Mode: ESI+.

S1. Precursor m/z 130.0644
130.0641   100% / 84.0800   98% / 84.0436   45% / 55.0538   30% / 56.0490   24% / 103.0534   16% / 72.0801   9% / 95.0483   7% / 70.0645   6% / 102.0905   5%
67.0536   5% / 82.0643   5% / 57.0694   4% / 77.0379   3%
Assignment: Tentative composition C9H8N+. Retention time: 510 s.

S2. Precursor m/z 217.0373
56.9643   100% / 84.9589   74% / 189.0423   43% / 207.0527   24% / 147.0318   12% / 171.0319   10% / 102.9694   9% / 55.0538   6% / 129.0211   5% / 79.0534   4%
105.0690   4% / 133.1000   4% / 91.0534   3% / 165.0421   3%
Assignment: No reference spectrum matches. No confident formula. Precursor loses CO to 189.0423. Small ions: 55.0538 C4H7+. Retention time: 510 s.

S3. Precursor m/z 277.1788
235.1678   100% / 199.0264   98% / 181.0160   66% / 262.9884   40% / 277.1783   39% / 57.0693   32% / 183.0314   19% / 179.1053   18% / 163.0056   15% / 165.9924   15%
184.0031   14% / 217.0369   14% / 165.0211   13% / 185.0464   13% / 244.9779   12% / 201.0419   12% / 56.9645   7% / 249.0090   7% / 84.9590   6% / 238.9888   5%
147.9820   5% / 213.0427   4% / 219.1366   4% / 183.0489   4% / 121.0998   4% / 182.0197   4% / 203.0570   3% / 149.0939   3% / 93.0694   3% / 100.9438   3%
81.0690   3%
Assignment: Ion formula C17H25O3+; adduct and structure open. A better scan would help confirm this. Much of the strong signal is not assigned to this ion. Retention time: 506 s.

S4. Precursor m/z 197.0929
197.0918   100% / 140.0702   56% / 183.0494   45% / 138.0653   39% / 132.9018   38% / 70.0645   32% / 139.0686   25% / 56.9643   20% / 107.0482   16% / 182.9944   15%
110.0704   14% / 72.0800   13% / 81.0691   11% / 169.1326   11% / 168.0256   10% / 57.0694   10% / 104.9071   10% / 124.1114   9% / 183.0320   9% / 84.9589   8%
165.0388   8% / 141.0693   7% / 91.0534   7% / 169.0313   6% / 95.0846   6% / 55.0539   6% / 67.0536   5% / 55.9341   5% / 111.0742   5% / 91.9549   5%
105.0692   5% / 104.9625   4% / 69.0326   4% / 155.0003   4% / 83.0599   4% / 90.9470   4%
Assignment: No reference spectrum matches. No confident formula. Small ions: 141.0693 C11H9+, 107.0482 C7H7O+, 105.0692 C8H9+, 95.0846 C7H11+, 91.0534 C7H7+, 83.0599 C4H7N2+, 81.0691 C6H9+, 72.0800 C4H10N+, 70.0645 C4H8N+, 67.0536 C5H7+, 57.0694 C4H9+, 55.0539 C4H7+. Retention time: 506 s.

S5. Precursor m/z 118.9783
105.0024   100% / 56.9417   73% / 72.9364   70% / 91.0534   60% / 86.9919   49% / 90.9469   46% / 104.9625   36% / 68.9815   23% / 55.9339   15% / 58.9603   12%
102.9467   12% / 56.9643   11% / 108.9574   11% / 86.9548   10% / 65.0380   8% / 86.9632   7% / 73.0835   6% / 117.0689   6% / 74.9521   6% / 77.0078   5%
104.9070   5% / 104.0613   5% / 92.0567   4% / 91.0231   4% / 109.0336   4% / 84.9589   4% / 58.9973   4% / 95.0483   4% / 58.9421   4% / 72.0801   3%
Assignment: Likely iron adduct ion: FeC2H7O2+. (p = 0.97). Retention time: 510 s.

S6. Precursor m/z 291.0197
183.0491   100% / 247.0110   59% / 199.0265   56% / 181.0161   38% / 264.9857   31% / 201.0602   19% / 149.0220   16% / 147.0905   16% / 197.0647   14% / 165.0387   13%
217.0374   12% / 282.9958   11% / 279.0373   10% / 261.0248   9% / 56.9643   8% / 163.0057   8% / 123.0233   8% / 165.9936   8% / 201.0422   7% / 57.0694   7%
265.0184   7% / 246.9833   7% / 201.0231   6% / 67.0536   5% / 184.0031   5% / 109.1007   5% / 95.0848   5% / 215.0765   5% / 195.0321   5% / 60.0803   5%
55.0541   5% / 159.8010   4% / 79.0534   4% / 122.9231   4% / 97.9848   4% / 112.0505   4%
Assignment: Reads as metal adduct ion. A better scan would help confirm this. (p = 0.72). Retention time: 509 s.

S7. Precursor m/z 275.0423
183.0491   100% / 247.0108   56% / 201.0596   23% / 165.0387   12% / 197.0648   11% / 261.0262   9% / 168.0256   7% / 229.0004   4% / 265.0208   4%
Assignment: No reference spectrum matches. Tentative formulas, best first: C7H15O9S+ (89% of fragment height); C7H17O7P2+ (70% of fragment height). Precursor loses C2H4 to 247.0108. Retention time: 508 s.

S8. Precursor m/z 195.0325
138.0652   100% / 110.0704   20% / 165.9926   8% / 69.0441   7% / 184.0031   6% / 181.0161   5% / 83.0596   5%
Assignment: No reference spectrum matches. No confident formula. Small ions: 83.0596 C4H7N2+, 69.0441 C3H5N2+. Retention time: 508 s.

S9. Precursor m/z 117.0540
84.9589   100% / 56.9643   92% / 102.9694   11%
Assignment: Tentative composition C5H9O3+. This spectrum alone may not be enough to confirm it. Much of the strong signal is not assigned to this ion. Retention time: 505 s.

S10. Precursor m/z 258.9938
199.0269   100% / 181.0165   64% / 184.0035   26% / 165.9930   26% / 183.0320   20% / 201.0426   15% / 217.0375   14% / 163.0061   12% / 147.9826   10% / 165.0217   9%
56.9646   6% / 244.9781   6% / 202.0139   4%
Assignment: Reads as metal adduct ion. (p = 0.86). Retention time: 508 s.

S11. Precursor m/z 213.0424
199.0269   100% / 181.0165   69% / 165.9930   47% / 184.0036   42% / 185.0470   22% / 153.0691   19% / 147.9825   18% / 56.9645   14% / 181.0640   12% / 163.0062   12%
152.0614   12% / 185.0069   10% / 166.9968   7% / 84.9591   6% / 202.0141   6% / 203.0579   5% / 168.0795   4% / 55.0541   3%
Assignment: Likely calcium adduct ion: CaC8H13O4+. (p = 0.80). Retention time: 509 s.

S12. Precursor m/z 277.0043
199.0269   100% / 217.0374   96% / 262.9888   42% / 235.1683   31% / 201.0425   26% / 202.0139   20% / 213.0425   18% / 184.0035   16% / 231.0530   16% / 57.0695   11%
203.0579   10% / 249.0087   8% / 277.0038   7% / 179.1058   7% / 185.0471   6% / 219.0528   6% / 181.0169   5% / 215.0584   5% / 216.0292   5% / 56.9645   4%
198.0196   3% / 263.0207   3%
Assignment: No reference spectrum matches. Tentative formulas, best first: C7H9N4O4S2+ (73% of fragment height). Small ions: 57.0695 C4H9+. Retention time: 507 s.

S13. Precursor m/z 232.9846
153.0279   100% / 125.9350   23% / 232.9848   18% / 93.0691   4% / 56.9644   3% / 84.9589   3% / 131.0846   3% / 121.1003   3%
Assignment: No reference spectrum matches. No confident formula. Precursor loses SO3 to 153.0279. Small ions: 153.0279 C6H5N2O3+. Retention time: 507 s.

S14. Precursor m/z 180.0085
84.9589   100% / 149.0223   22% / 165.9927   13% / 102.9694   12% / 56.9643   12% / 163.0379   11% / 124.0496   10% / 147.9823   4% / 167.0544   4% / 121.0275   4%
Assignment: Likely calcium adduct ion: CaC7H8O3+. (p = 0.74). Retention time: 509 s.

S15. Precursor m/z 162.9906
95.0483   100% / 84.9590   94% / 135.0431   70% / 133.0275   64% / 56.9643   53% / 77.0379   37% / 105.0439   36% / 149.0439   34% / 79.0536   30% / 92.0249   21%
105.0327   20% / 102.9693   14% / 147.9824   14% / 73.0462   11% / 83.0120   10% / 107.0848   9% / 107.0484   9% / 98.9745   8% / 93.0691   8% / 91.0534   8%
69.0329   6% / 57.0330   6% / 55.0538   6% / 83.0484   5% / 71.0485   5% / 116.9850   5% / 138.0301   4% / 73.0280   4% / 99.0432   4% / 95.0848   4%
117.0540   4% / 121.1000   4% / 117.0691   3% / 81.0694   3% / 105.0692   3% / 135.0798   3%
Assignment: Likely calcium adduct ion: CaC3H7O5+. (p = 0.51). Retention time: 506 s.

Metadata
Species: Homo sapiens
Acquired on: Orbitrap Fusion Lumos
Extract: cold ethanol protein precipitation
Material: plasma (NIST RM 8231 suite)
Group: suite 1 material A
Method: C18 HSS T3, positive mode
Dataset: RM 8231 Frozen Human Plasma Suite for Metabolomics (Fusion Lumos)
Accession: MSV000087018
